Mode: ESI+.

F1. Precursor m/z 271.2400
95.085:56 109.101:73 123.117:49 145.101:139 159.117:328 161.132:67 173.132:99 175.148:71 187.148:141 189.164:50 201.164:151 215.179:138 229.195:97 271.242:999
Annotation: Fragments with one fitting formula: 173.132 C13H17+, 161.132 C12H17+, 159.117 C12H15+, 145.101 C11H13+, 123.117 C9H15+, 109.101 C8H13+, 95.085 C7H11+. No confident formula. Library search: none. Retention 18.6 min.

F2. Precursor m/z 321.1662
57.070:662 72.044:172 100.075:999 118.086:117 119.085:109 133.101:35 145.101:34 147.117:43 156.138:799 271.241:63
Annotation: Tentative composition C16H26NaO5+. This spectrum alone may not be enough to confirm it. Much of the strong signal is not assigned to this ion. Retention 19.3 min.

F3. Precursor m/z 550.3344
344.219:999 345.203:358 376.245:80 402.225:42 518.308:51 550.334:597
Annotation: Ion C28H49NNaO8+, likely [M+Na]+ of C28H49NO8; structure open. Estimated probability 0.76. Retention 19.3 min.
Peak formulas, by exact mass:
344.219 C19H31NNaO3+
345.203 C19H30NaO4+
376.245 C20H35NNaO4+
402.225 C21H33NNaO5+
518.308 C27H45NNaO7+ (CH4O lost)
550.334 C28H49NNaO8+ precursor

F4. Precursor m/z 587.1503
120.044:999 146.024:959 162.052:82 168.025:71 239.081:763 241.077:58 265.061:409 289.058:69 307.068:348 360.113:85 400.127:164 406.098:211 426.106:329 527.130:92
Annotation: Candidate ion formulas, none certain: C27H27N2O13+ 0.30. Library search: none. Retention 19.3 min.

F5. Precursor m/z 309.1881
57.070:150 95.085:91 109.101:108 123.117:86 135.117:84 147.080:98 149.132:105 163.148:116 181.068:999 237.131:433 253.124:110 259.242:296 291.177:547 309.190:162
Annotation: Tentative composition C18H29O2S+. Estimated probability 0.82. Retention 19.7 min.
Peak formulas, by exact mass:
57.070 C4H9+
95.085 C7H11+
109.101 C8H13+
123.117 C9H15+
135.117 C10H15+
147.080 C10H11O+
149.132 C11H17+
163.148 C12H19+
181.068 C10H13OS+
237.131 C14H21OS+ (C4H8O lost)
291.177 C18H27OS+ (H2O lost)
309.190 C18H29O2S+ precursor

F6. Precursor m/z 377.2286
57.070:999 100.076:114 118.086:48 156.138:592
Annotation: Fragments with one fitting formula: 156.138 C9H18NO+, 100.076 C5H10NO+, 57.070 C4H9+. No confident formula. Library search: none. Retention 20.9 min.

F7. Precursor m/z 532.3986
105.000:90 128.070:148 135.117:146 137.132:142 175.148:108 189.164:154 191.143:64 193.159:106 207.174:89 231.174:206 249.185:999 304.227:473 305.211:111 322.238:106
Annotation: Tentative composition C32H54NO5+. Estimated probability 0.59. Retention 21.0 min.
Peak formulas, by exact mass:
128.070 C6H10NO2+
135.117 C10H15+
137.132 C10H17+
175.148 C13H19+
189.164 C14H21+
191.143 C13H19O+
193.159 C13H21O+
207.174 C14H23O+
231.174 C16H23O+
249.185 C16H25O2+
304.227 C19H30NO2+
305.211 C19H29O3+
322.238 C19H32NO3+

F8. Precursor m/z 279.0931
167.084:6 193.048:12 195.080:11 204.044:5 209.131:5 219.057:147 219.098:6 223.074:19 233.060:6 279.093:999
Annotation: Ion formula C18H16OP+; adduct and structure open. Retention 21.0 min.

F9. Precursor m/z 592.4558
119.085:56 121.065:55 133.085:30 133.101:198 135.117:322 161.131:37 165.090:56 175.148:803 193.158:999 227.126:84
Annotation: Candidate ion formulas, none certain: C35H62NO6+ 0.80. Under C35H62NO6+: main product ions: 193.158 C13H21O+, 175.148 C13H19+, 165.090 C10H13O2+, 135.117 C10H15+, 133.101 C10H13+, 121.065 C8H9O+, 119.085 C9H11+. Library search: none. Retention 21.4 min.

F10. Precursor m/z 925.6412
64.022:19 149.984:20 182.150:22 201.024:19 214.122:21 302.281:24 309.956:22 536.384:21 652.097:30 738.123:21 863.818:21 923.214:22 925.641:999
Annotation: Ion formula C46H94NaO16+; adduct and structure open. This ion alone may not settle the call. Retention 21.4 min.

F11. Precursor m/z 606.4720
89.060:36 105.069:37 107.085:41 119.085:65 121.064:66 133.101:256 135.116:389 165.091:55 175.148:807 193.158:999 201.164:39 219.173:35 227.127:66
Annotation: Candidate ion formulas, none certain: C36H64NO6+ 0.89. Under C36H64NO6+: assigned ions: 227.127 C12H19O4+, 193.158 C13H21O+, 175.148 C13H19+, 165.091 C10H13O2+, 135.116 C10H15+, 133.101 C10H13+, 121.064 C8H9O+, 119.085 C9H11+, 107.085 C8H11+. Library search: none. Retention 21.8 min.

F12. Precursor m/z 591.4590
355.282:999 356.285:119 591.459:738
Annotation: Tentative composition C34H64NaO6+. Retention 22.1 min.
Peak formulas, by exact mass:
355.282 C19H40NaO4+
591.459 C34H64NaO6+ precursor

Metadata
Source given for the study: environmental samples
MS platform: Q Exactive
Preparation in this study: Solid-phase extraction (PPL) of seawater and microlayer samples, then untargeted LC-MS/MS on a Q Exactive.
Material: filter
Setting: seaspray mesocosm
Extract: solid-phase extraction (PPL)
Project: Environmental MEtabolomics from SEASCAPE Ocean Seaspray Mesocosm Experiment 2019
